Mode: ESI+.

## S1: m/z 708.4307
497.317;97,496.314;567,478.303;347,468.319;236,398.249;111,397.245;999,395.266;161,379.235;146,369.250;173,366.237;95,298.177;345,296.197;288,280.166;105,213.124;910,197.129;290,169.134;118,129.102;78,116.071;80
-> Likely CC(C)C(NC(=O)C(NC(=O)C1CCCN1C(=O)C(N)C(C)O)C(C)C)C(=O)NC(C(=O)N1CCCC1C(=O)N1CCCC1C(=O)O)C(C)C or a close isomer (C34H57N7O9, [M+H]+). Class: Polypeptides. (p = 0.79). Retention 165 s.
Possible structures for C34H57N7O9 [M+H]+ (probability): CC(C)C(NC(=O)C(NC(=O)C1CCCN1C(=O)C(N)C(C)O)C(C)C)C(=O)NC(C(=O)N1CCCC1C(=O)N1CCCC1C(=O)O)C(C)C, p=79%; none of these, p=21%
Assigned peaks: 116.071 = C5H10NO2+; 169.134 = C9H17N2O+; 197.129 = C10H17N2O2+; 213.124 = C10H17N2O3+; 280.166 = C14H22N3O3+; 296.197 = C15H26N3O3+; 369.250 = C18H33N4O4+; 379.235 = C19H31N4O4+; 395.266 = C20H35N4O4+; 397.245 = C19H33N4O5+; 496.314 = C24H42N5O6+

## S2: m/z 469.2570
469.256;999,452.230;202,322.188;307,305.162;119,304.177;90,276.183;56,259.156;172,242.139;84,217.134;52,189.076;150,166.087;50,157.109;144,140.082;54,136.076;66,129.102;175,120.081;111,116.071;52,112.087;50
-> [M+H]+ of C24H32N6O4; a weak lead is Arg-Phe-Phe, NC(N)=NCCCC(N)C(=O)NC(Cc1ccccc1)C(=O)NC(Cc1ccccc1)C(=O)O or something close to it. Class: Polypeptides. (p = 0.52). Retention 158 s.
Possible structures for C24H32N6O4 [M+H]+ (probability): Arg-Phe-Phe, NC(N)=NCCCC(N)C(=O)NC(Cc1ccccc1)C(=O)NC(Cc1ccccc1)C(=O)O, p=37%; Phe-Arg-Phe, NC(N)=NCCCC(NC(=O)C(N)Cc1ccccc1)C(=O)NC(Cc1ccccc1)C(=O)O, p=3%; none of these, p=60%
Assigned peaks: 112.087 = C5H10N3+; 116.071 = C5H10NO2+; 140.082 = C6H10N3O+; 157.109 = C6H13N4O+; 166.087 = C9H12NO2+; 217.134 = C13H17N2O+; 242.139 = C12H20NO4+; 259.156 = C14H19N4O+; 276.183 = C14H22N5O+; 304.177 = C15H22N5O2+; 305.162 = C15H21N4O3+; 322.188 = C15H24N5O3+; 452.230 = C24H30N5O4+ (NH3 lost); 469.256 = C24H33N6O4+ precursor

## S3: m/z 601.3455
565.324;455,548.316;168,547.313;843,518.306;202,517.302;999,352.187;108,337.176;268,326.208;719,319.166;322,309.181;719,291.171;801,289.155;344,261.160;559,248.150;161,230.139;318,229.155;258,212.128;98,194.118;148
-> Ion C28H49N4O10+, likely [M+H]+ of C28H48N4O10; structure open. (p = 0.72). Retention 166 s.
Assigned peaks: 194.118 = C11H16NO2+; 212.128 = C11H18NO3+; 229.155 = C11H21N2O3+; 230.139 = C11H20NO4+; 248.150 = C11H22NO5+; 261.160 = C15H21N2O2+; 289.155 = C16H21N2O3+; 291.171 = C16H23N2O3+; 309.181 = C16H25N2O4+; 319.166 = C17H23N2O4+; 326.208 = C16H28N3O4+; 337.176 = C17H25N2O5+; 352.187 = C17H26N3O5+; 547.313 = C28H43N4O7+ (3 H2O lost); 565.324 = C28H45N4O8+ (2 H2O lost)

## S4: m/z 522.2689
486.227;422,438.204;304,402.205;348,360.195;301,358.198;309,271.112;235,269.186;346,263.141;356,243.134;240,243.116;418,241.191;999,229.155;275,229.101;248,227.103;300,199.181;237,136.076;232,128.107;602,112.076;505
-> Ion formula probably C27H40NO9+. This spectrum alone may not be enough to confirm it. Retention 167 s.

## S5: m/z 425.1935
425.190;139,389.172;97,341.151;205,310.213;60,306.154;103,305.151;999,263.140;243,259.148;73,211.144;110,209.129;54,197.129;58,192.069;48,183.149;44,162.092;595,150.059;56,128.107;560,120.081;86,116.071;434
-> Ion C20H29N2O8+, likely [M+H]+ of C20H28N2O8; structure open. (p = 0.78). Retention 159 s.
Assigned peaks: 116.071 = C5H10NO2+; 128.107 = C7H14NO+; 162.092 = C10H12NO+; 183.149 = C10H19N2O+; 197.129 = C10H17N2O2+; 209.129 = C11H17N2O2+; 211.144 = C11H19N2O2+; 263.140 = C14H19N2O3+; 305.151 = C16H21N2O4+; 341.151 = C19H21N2O4+ (CH8O4 lost); 389.172 = C20H25N2O6+ (2 H2O lost); 425.190 = C20H29N2O8+ precursor

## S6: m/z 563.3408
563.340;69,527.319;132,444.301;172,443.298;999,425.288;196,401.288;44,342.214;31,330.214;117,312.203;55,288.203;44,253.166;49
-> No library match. No formula scored well. Neutral losses: 2 H2O to 527.319. Retention 155 s.

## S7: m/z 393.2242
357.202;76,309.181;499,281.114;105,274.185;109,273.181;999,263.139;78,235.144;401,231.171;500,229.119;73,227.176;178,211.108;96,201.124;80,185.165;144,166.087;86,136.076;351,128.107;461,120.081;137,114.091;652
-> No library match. No formula scored well. Neutral losses: C6H10O5 to 231.171. By mass alone: 128.107 C7H14NO+, 114.091 C6H12NO+. Retention 166 s.

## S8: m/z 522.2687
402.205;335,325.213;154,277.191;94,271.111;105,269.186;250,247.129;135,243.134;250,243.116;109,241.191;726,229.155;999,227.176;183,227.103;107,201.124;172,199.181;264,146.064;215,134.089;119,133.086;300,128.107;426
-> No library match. No formula scored well. By mass alone: 133.086 C6H13O3+, 128.107 C7H14NO+. Retention 163 s.

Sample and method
Acquired on: Q Exactive
Study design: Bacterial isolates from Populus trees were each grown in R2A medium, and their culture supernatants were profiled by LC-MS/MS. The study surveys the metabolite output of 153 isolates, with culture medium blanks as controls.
Sample metadata: extract: methanol-water (1:1); method: C18 reverse phase, positive mode, Q Exactive; run type: medium control
Project: Populus trees 153 microbial isolates
